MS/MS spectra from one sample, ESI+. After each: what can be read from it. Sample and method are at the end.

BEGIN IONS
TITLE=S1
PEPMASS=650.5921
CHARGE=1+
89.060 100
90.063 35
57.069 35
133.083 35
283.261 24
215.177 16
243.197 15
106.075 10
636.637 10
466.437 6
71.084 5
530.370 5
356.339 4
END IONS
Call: Low-mass fragments fit 89.060 C4H9O2+, 57.069 C4H9+. It comes off at 720 s.

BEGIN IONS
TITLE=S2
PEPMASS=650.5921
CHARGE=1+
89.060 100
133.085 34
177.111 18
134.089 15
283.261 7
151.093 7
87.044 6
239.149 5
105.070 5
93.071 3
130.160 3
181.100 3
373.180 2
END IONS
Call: Low-mass fragments fit 105.070 C8H9+, 89.060 C4H9O2+, 87.044 C4H7O2+. It comes off at 721 s.

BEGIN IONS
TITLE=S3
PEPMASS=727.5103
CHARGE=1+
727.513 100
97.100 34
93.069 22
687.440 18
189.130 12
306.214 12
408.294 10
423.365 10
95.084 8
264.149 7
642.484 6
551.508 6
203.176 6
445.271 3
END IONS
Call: Low-mass fragments fit 97.100 C7H13+, 93.069 C7H9+. It comes off at 720 s.

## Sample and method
Organism: Tunicata
MS platform: 6545 Q-TOF LC/MS
Preparation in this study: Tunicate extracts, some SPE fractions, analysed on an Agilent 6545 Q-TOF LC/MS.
Study design: Tunicates (mainly Didemnum and Lissoclinum) were collected in 2018 and extracted for LC-MS/MS natural product profiling. The runs are specimen extracts, fractions and blanks.
Sample: method: Agilent 6545 Q-TOF LC/MS; material: tunicate
Title: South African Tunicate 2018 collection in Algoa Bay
